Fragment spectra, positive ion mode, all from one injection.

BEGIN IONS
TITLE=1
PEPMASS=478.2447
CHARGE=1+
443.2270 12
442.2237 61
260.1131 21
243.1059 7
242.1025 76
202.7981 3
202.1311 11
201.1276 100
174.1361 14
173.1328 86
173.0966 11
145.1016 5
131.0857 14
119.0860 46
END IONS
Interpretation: Fragments with one fitting formula: 131.0857 C10H11+, 119.0860 C9H11+. No formula scored well. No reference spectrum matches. Observed at 8.3 min.

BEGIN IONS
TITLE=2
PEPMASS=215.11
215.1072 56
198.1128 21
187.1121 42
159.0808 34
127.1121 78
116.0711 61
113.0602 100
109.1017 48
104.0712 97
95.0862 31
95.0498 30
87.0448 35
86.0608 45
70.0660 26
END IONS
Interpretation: Fragments with one fitting formula: 127.1121 C8H15O+, 116.0711 C5H10NO2+, 113.0602 C6H9O2+, 109.1017 C8H13+, 95.0862 C7H11+, 95.0498 C6H7O+, 87.0448 C4H7O2+. No formula scored well. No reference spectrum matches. Observed at 5.4 min.

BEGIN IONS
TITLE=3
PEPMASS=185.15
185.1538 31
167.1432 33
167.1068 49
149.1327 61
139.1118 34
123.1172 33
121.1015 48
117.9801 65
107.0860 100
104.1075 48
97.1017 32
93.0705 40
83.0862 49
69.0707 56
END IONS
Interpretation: No formula scored well. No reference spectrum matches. Observed at 6.3 min.

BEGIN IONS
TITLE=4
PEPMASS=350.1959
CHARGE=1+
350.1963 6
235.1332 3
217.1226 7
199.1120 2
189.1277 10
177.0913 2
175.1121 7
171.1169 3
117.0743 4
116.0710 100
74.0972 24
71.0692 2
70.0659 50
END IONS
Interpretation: Fragments with one fitting formula: 116.0710 C5H10NO2+, 74.0972 C4H12N+, 70.0659 C4H8N+. Possible markers: 70.0659 (proline immonium). No formula scored well. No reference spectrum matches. Observed at 6.2 min.

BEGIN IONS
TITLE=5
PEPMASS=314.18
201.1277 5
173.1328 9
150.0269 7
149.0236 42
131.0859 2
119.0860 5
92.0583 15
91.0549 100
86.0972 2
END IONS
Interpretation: Fragments with one fitting formula: 91.0549 C7H7+. Possible markers: 91.0549 (benzyl or tropylium). No formula scored well. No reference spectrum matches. Observed at 5.4 min.

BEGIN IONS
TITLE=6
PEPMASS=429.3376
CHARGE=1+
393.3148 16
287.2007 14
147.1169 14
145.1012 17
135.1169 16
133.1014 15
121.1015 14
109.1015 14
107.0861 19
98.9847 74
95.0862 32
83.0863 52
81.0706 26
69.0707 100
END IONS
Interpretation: Fragments with one fitting formula: 147.1169 C11H15+, 145.1012 C11H13+, 133.1014 C10H13+, 121.1015 C9H13+, 109.1015 C8H13+, 107.0861 C8H11+, 95.0862 C7H11+, 83.0863 C6H11+, 81.0706 C6H9+, 69.0707 C5H9+. No formula scored well. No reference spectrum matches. Observed at 10.0 min.

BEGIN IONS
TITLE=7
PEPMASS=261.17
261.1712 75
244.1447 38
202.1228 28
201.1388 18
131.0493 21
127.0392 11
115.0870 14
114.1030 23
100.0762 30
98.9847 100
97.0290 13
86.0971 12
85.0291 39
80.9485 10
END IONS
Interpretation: Fragments with one fitting formula: 115.0870 C5H11N2O+, 114.1030 C5H12N3+, 100.0762 C5H10NO+, 86.0971 C5H12N+, 85.0291 C4H5O2+. No formula scored well. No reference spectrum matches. Observed at 5.4 min.

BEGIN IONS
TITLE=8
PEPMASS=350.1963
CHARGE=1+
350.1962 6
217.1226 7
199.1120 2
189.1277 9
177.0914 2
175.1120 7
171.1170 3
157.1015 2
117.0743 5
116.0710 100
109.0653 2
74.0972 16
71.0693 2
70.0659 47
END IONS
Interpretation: Fragments with one fitting formula: 116.0710 C5H10NO2+, 74.0972 C4H12N+, 70.0659 C4H8N+. Possible markers: 70.0659 (proline immonium). No formula scored well. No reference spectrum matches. Observed at 5.8 min.

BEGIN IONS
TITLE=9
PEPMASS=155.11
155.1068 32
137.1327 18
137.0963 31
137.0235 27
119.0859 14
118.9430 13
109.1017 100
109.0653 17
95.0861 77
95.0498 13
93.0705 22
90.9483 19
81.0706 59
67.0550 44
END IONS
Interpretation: No formula scored well. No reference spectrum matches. Observed at 9.9 min.

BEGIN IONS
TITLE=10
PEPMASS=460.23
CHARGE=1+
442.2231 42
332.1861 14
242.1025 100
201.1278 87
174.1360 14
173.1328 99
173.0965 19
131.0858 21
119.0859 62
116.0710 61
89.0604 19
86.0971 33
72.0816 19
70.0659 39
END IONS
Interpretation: Fragments with one fitting formula: 131.0858 C10H11+, 119.0859 C9H11+, 116.0710 C5H10NO2+, 89.0604 C4H9O2+, 86.0971 C5H12N+, 72.0816 C4H10N+, 70.0659 C4H8N+. Possible markers: 89.0604 (polyethylene glycol unit), 86.0971 (leucine or isoleucine immonium), 70.0659 (proline immonium). No formula scored well. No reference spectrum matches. Observed at 5.3 min.

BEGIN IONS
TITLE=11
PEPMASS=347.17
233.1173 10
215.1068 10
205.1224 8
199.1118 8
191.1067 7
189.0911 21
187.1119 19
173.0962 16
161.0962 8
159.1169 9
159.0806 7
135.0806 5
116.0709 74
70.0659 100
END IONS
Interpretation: Fragments with one fitting formula: 116.0709 C5H10NO2+, 70.0659 C4H8N+. Possible markers: 70.0659 (proline immonium). No formula scored well. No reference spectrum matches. Observed at 5.3 min.

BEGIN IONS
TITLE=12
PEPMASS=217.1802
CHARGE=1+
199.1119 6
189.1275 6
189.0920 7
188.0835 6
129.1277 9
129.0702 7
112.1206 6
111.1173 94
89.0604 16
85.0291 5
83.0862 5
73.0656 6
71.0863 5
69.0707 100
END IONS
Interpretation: Fragments with one fitting formula: 129.1277 C8H17O+, 111.1173 C8H15+, 89.0604 C4H9O2+, 83.0862 C6H11+, 73.0656 C4H9O+, 71.0863 C5H11+, 69.0707 C5H9+. Possible markers: 89.0604 (polyethylene glycol unit). No formula scored well. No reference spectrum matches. Observed at 5.8 min.

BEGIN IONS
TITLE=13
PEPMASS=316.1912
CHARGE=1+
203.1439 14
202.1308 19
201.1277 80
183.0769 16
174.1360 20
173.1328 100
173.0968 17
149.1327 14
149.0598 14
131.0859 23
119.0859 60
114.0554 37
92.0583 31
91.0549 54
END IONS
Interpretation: Fragments with one fitting formula: 131.0859 C10H11+, 119.0859 C9H11+, 114.0554 C5H8NO2+, 91.0549 C7H7+. Possible markers: 91.0549 (benzyl or tropylium). No formula scored well. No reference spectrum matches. Observed at 8.7 min.

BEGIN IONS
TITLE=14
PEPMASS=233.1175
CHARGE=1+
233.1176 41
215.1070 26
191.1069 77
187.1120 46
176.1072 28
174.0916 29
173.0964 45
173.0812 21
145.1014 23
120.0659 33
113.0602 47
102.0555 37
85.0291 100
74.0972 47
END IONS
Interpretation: Fragments with one fitting formula: 145.1014 C11H13+, 113.0602 C6H9O2+, 85.0291 C4H5O2+, 74.0972 C4H12N+. No formula scored well. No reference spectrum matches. Observed at 5.4 min.

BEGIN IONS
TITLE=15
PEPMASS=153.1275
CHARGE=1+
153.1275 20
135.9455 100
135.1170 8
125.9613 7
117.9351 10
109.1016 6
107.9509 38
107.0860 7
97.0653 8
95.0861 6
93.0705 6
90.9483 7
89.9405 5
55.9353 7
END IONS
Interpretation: Fragments with one fitting formula: 109.1016 C8H13+, 107.0860 C8H11+, 97.0653 C6H9O+, 95.0861 C7H11+, 93.0705 C7H9+. No formula scored well. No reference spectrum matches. Observed at 8.8 min.

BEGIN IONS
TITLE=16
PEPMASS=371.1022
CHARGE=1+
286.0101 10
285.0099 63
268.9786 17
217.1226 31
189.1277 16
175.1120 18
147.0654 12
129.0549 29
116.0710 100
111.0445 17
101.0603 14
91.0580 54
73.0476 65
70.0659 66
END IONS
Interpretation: Fragments with one fitting formula: 129.0549 C6H9O3+, 116.0710 C5H10NO2+, 111.0445 C6H7O2+, 101.0603 C5H9O2+, 70.0659 C4H8N+. Possible markers: 70.0659 (proline immonium). No formula scored well. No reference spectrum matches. Observed at 5.7 min.

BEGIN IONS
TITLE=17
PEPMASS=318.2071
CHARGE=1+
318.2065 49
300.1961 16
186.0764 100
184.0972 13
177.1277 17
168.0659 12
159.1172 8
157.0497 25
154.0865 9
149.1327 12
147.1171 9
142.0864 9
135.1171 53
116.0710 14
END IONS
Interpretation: Fragments with one fitting formula: 159.1172 C12H15+, 147.1171 C11H15+, 116.0710 C5H10NO2+. No formula scored well. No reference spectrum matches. Observed at 7.1 min.

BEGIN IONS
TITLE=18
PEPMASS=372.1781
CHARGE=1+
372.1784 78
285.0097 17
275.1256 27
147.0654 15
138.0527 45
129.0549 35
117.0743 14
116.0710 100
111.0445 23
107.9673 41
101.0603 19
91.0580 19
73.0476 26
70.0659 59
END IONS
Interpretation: Fragments with one fitting formula: 129.0549 C6H9O3+, 116.0710 C5H10NO2+, 111.0445 C6H7O2+, 101.0603 C5H9O2+, 70.0659 C4H8N+. Possible markers: 70.0659 (proline immonium). No formula scored well. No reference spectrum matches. Observed at 5.4 min.

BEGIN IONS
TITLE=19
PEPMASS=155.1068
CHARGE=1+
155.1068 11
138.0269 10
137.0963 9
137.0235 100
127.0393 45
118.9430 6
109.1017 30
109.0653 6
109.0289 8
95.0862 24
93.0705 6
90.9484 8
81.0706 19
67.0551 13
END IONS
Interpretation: Fragments with one fitting formula: 109.1017 C8H13+, 109.0653 C7H9O+, 95.0862 C7H11+, 93.0705 C7H9+, 81.0706 C6H9+, 67.0551 C5H7+. No formula scored well. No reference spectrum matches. Observed at 7.0 min.

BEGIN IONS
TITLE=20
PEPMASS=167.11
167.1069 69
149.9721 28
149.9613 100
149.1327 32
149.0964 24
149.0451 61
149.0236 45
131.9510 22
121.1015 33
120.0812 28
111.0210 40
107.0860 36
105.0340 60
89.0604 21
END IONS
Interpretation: No formula scored well. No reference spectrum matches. Observed at 7.4 min.

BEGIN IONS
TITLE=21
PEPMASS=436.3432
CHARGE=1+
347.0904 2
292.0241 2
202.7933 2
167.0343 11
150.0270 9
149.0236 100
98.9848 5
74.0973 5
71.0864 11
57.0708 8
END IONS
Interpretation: Fragments with one fitting formula: 74.0973 C4H12N+, 71.0864 C5H11+, 57.0708 C4H9+. No formula scored well. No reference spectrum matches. Observed at 9.7 min.

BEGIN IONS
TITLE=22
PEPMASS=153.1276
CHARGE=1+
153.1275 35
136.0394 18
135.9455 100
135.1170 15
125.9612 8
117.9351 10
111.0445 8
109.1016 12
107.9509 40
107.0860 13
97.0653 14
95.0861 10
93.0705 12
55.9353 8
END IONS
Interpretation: Fragments with one fitting formula: 109.1016 C8H13+, 107.0860 C8H11+, 97.0653 C6H9O+, 95.0861 C7H11+, 93.0705 C7H9+. No formula scored well. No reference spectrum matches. Observed at 6.0 min.

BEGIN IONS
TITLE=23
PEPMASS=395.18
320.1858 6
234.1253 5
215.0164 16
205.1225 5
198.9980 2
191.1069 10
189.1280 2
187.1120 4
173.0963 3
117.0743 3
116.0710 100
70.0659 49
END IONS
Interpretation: Fragments with one fitting formula: 116.0710 C5H10NO2+, 70.0659 C4H8N+. Possible markers: 70.0659 (proline immonium). No formula scored well. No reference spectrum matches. Observed at 5.2 min.

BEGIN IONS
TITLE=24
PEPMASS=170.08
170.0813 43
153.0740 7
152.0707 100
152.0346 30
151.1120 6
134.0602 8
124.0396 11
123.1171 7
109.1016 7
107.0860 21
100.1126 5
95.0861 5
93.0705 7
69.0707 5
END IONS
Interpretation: Fragments with one fitting formula: 124.0396 C6H6NO2+, 107.0860 C8H11+, 93.0705 C7H9+, 69.0707 C5H9+. No formula scored well. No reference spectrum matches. Observed at 5.0 min.

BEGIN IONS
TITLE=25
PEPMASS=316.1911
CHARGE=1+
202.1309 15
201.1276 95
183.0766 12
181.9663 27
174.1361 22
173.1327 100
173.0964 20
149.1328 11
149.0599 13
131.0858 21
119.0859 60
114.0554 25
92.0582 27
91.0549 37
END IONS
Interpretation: Fragments with one fitting formula: 131.0858 C10H11+, 119.0859 C9H11+, 114.0554 C5H8NO2+, 91.0549 C7H7+. Possible markers: 91.0549 (benzyl or tropylium). No formula scored well. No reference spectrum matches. Observed at 6.8 min.

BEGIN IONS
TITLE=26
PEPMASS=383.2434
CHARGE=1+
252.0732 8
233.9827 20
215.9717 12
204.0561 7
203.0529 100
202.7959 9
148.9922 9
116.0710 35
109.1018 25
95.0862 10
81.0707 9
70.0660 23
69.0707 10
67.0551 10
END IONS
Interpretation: Fragments with one fitting formula: 116.0710 C5H10NO2+, 109.1018 C8H13+, 95.0862 C7H11+, 81.0707 C6H9+, 70.0660 C4H8N+, 69.0707 C5H9+, 67.0551 C5H7+. Possible markers: 70.0660 (proline immonium). No formula scored well. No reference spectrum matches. Observed at 8.4 min.

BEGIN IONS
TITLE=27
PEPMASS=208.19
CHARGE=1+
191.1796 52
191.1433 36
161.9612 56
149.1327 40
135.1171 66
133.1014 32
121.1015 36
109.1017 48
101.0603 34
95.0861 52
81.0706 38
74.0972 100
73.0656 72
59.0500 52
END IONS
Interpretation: Fragments with one fitting formula: 74.0972 C4H12N+. No formula scored well. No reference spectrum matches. Observed at 8.4 min.

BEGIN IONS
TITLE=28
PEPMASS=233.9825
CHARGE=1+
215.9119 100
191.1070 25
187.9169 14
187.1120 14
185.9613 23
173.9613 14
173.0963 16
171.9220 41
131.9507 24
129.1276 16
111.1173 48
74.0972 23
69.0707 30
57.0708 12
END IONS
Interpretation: No formula scored well. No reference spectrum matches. Observed at 6.0 min.

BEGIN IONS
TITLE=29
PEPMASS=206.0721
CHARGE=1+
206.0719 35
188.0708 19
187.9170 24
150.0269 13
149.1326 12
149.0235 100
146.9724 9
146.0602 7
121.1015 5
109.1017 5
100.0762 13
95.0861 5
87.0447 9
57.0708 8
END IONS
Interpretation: No formula scored well. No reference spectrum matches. Observed at 5.6 min.

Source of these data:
Species: Aspergillus aculeatus
Mass spectrometer: Q Exactive
Dataset: FAC-MS A terreus
Accession: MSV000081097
